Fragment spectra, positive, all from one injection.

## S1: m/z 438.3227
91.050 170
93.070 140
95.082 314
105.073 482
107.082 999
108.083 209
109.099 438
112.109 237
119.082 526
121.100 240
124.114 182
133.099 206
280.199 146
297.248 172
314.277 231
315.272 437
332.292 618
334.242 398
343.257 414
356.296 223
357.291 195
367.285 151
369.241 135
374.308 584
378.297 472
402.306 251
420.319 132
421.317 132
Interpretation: Neutral losses: C2H4O2 to 378.297, CH2O2 + H2O to 374.308. No confident formula. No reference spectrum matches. RT = 18.4 min

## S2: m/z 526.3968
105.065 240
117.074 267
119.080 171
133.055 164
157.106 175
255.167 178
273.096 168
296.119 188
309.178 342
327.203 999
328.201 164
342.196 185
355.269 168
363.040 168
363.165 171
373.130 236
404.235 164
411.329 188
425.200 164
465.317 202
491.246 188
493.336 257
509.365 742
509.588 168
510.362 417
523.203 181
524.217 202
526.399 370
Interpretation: Neutral losses: NH3 to 509.365. No confident formula. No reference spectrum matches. RT = 18.5 min

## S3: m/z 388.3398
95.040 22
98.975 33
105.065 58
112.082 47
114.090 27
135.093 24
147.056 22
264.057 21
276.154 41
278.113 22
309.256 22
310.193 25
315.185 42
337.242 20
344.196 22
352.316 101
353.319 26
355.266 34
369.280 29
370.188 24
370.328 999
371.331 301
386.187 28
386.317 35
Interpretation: Neutral losses: H2O to 370.328, 2 H2O to 352.316. No confident formula. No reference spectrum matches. RT = 18.5 min

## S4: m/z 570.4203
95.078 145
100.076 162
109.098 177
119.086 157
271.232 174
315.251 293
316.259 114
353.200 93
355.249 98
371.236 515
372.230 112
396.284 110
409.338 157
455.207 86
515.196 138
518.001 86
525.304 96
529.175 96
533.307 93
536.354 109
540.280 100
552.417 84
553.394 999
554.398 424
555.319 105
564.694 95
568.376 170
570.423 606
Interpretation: Neutral losses: NH3 to 553.394. No confident formula. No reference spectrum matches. RT = 18.5 min

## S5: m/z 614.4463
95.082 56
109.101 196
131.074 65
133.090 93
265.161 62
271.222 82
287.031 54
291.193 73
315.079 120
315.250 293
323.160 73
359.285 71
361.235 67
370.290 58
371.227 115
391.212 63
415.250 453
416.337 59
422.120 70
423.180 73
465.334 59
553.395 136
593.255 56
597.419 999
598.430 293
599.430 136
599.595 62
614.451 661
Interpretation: Neutral losses: NH3 to 597.419. Tentative formulas, best first: C36H60N3O5+ (89% of fragment height). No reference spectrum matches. RT = 18.5 min

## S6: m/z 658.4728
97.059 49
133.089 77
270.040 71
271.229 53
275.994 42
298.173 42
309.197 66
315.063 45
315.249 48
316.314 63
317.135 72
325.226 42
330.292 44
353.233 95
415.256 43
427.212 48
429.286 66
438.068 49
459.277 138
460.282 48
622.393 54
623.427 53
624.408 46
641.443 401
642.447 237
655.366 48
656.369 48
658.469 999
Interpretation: Neutral losses: NH3 to 641.443, H2O + NH3 to 623.427. Tentative formulas, best first: C38H64N3O6+ (76% of fragment height). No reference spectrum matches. RT = 18.5 min

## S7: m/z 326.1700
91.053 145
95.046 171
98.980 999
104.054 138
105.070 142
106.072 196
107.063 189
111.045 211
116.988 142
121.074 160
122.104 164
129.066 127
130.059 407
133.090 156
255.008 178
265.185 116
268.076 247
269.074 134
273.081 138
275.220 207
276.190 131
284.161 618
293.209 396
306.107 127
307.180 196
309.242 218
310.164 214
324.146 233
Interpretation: No confident formula. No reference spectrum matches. RT = 18.6 min

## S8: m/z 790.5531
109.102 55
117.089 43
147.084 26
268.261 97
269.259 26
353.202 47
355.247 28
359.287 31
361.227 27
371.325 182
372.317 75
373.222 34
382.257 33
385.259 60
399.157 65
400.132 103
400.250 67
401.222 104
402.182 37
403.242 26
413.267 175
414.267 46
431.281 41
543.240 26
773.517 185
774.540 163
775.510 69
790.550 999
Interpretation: Neutral losses: NH3 to 773.517. Low-mass fragments fit 109.102 C8H13+. No confident formula. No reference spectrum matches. RT = 18.7 min

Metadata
Source: Bacillus velezensis
Instrument: micrOTOF-Q II
Material: bacterial culture extract
Medium: A1 liquid medium
Method: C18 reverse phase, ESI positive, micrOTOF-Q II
Extract: ethyl acetate
Insecticidal activity class: C
Dataset: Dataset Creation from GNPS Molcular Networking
